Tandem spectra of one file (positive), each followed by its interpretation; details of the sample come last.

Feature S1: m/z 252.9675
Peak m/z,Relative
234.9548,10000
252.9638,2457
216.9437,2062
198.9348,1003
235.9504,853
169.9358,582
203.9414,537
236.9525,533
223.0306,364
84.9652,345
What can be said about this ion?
Reads as inorganic or metal-containing ion. RT = 123 s

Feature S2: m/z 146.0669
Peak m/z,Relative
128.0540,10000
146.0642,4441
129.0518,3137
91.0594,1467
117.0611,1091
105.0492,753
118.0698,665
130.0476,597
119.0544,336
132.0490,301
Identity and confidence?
C6H12NOS+; most likely C6H11NOS as [M+H]+. No structure assigned. RT = 193 s.
Peak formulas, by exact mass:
91.0594 C4H11S+ (C2HNO lost)
118.0698 C5H12NS+ (CO lost)
128.0540 C6H10NS+ (H2O lost)
146.0642 C6H12NOS+ precursor

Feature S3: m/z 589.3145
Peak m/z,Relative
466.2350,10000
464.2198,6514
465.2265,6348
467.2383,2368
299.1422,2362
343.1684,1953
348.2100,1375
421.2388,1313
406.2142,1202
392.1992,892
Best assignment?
Ranked ion formulas (unconfirmed): C31H45N2O9+ (100% of fragment height). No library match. RT = 297 s

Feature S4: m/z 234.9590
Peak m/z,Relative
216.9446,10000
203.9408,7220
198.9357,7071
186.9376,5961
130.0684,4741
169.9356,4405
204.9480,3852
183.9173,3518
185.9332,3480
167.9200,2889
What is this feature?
Reads as inorganic or metal-containing ion. RT = 129 s

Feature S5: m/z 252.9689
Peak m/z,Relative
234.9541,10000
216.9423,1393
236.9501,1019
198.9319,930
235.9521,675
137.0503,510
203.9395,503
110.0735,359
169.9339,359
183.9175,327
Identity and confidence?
Reads as inorganic or metal-containing ion. RT = 108 s

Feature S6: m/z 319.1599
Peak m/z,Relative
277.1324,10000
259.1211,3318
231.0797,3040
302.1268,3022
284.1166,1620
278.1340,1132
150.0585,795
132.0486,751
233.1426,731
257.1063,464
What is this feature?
Reads as metal adduct ion. RT = 181 s

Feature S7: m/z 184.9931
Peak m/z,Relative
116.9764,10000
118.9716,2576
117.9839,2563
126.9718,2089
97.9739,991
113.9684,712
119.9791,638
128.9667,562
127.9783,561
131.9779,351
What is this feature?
Reads as inorganic or metal-containing ion. RT = 745 s

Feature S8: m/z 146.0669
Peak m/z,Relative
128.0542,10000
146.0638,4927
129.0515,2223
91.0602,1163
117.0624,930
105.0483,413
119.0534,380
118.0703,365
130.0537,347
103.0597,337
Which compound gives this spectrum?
C6H12NOS+; most likely C6H11NOS as [M+H]+. No structure assigned. RT = 192 s.
Peak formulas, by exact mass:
128.0542 C6H10NS+ (H2O lost)
146.0638 C6H12NOS+ precursor

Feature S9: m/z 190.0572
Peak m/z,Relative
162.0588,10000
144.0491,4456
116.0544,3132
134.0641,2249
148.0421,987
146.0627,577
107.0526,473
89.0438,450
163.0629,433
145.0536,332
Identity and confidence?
Probably not a sample metabolite as such: aluminium adduct ion, AlC10H11O2+. RT = 172 s

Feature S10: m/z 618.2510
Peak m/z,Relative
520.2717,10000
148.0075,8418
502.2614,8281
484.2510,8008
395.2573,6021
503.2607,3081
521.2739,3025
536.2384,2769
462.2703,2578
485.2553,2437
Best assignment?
Tentative composition C26H46NNaO10PS+. RT = 257 s.
Possible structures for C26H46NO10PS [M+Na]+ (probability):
CC(CCC(=O)NCCS(=O)(=O)O)C1CCC2C3C(O)CC4CC(OP(=O)(O)O)CCC4(C)C3CC(O)C12C 0.17
something else 0.83
Peak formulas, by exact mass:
148.0075 C4H6NO3S+

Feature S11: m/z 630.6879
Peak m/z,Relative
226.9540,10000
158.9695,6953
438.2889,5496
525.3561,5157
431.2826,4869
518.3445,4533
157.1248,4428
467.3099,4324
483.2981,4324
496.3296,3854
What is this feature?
Reads as inorganic or metal-containing ion. A better scan would help confirm this. RT = 695 s

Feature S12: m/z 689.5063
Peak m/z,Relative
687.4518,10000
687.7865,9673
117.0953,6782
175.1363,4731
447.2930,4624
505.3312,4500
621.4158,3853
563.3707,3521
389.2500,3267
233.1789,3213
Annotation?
Tentative composition C39H70NaO8+. This spectrum alone may not be enough to confirm it. Much of the strong signal is not assigned to this ion. RT = 587 s

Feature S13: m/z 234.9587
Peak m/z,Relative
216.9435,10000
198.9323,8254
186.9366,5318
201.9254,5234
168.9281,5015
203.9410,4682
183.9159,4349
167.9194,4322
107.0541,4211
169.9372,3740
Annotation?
Reads as inorganic or metal-containing ion. RT = 132 s

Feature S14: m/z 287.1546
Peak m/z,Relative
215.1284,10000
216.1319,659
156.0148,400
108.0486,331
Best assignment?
Ranked ion formulas (unconfirmed): C12H23N4O2S+ (79% of fragment height). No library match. RT = 222 s

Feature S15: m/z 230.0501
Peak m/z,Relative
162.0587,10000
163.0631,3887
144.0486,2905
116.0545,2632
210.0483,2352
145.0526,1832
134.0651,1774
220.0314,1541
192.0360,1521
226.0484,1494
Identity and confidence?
Losses from the precursor: C3H2O3 to 144.0486. Ranked ion formulas (unconfirmed): C9H12NO4S+ (50% of fragment height). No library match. RT = 173 s

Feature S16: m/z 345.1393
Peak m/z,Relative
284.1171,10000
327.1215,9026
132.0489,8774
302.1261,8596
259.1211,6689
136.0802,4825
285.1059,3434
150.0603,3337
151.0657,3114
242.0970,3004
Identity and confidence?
No formula scored well. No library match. RT = 162 s

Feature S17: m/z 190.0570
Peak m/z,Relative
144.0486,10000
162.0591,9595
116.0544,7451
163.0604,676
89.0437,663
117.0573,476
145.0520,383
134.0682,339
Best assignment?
C7H12NO3S+; most likely C7H11NO3S as [M+H]+. No structure assigned. Class: Carboxylic acids and derivatives. RT = 225 s.
Peak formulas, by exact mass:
89.0437 C4H9S+
116.0544 C5H10NS+ (C2H2O3 lost)
144.0486 C6H10NOS+ (CH2O2 lost)
162.0591 C6H12NO2S+ (CO lost)

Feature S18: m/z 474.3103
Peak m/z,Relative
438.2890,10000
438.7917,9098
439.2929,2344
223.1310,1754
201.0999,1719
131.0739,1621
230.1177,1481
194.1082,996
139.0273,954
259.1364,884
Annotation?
Losses from the precursor: 2 H2O to 438.2890. No formula scored well. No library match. RT = 426 s

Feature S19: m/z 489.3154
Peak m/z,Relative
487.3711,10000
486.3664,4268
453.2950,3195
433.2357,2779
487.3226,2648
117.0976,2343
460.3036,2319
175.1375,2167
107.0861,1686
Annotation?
Losses from the precursor: 2 H2O to 453.2950. No formula scored well. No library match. RT = 417 s

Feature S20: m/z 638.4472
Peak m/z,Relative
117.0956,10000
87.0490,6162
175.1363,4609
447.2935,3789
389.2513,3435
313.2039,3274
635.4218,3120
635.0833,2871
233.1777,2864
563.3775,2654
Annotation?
No formula scored well. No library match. RT = 550 s

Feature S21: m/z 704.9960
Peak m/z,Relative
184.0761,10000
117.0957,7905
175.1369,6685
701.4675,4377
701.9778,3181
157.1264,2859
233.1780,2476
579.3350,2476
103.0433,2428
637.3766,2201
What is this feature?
No formula scored well. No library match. RT = 493 s

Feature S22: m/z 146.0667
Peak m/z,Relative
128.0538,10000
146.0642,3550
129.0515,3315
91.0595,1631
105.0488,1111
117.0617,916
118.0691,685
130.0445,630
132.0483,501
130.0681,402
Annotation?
C6H12NOS+; most likely C6H11NOS as [M+H]+. No structure assigned. RT = 196 s.
Peak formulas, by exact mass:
91.0595 C4H11S+ (C2HNO lost)
118.0691 C5H12NS+ (CO lost)
128.0538 C6H10NS+ (H2O lost)
132.0483 C5H10NOS+ (CH2 lost)
146.0642 C6H12NOS+ precursor

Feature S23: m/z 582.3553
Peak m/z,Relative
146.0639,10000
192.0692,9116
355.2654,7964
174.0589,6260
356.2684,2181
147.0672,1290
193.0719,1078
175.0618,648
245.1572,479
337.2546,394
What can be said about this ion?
Tentative composition C30H50N3O6S+. What was isolated is the M+2 isotope of that ion. RT = 380 s

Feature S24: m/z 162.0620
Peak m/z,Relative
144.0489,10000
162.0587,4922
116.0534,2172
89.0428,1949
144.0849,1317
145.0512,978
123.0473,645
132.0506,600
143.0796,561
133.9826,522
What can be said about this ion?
C6H12NO2S+; most likely C6H11NO2S as [M+H]+. No structure assigned. RT = 164 s.
Peak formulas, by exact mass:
89.0428 C4H9S+ (C2H3NO2 lost)
116.0534 C5H10NS+ (CH2O2 lost)
123.0473 C4H11O2S+ (C2HN lost)
144.0489 C6H10NOS+ (H2O lost)
162.0587 C6H12NO2S+ precursor

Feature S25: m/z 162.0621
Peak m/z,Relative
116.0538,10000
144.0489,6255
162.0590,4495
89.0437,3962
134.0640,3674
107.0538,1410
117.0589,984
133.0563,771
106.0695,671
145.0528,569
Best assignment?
C6H12NO2S+; most likely C6H11NO2S as [M+H]+. No structure assigned. RT = 173 s.
Peak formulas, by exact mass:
89.0437 C4H9S+ (C2H3NO2 lost)
106.0695 C4H12NS+ (C2O2 lost)
107.0538 C4H11OS+ (C2HNO lost)
116.0538 C5H10NS+ (CH2O2 lost)
134.0640 C5H12NOS+ (CO lost)
144.0489 C6H10NOS+ (H2O lost)
162.0590 C6H12NO2S+ precursor

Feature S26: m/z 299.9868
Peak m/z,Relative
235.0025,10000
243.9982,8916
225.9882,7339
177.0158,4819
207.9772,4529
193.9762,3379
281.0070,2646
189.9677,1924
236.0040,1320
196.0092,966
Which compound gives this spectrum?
Reads as metal adduct ion. RT = 243 s

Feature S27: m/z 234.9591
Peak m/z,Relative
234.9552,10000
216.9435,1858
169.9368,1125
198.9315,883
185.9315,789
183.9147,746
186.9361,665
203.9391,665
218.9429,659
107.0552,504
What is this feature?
Reads as inorganic or metal-containing ion. RT = 106 s

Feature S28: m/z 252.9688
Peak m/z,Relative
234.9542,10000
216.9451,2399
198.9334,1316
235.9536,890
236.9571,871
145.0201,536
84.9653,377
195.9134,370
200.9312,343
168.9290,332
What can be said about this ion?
Reads as inorganic or metal-containing ion. RT = 121 s

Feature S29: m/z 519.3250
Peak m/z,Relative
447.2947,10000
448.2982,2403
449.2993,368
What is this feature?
Ranked ion formulas (unconfirmed): C32H43N2O4+ (92% of fragment height). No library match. RT = 313 s

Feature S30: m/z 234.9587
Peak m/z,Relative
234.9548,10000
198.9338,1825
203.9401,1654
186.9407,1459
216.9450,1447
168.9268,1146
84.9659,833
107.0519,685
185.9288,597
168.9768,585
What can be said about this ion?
Reads as inorganic or metal-containing ion. A better scan would help confirm this. RT = 111 s

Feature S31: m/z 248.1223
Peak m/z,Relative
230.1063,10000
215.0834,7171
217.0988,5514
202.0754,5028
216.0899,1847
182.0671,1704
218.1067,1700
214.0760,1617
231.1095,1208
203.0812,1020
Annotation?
Reads as metal adduct ion. RT = 164 s

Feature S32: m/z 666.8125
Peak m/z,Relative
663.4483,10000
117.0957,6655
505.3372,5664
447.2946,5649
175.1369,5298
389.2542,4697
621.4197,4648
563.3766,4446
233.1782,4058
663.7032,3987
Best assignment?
Reads as inorganic or metal-containing ion. A better scan would help confirm this. RT = 603 s

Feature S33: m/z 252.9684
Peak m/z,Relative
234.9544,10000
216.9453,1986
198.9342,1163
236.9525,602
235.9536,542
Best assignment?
Reads as inorganic or metal-containing ion. RT = 118 s

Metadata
Source: Mus musculus
Mass spectrometer: impact
Study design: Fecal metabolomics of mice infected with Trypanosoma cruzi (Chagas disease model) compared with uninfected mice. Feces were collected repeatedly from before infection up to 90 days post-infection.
Sample: time: day 49 post-infection; health: Chagas disease (infected); extract: 50% methanol; infection phase: post; latitude and longitude as deposited: 32.84 N, 117.26 W; material: feces; method: LC-MS C18 positive ESI, maXis Impact; treatment: Trypanosoma cruzi infection (CL+Luc)
Accession: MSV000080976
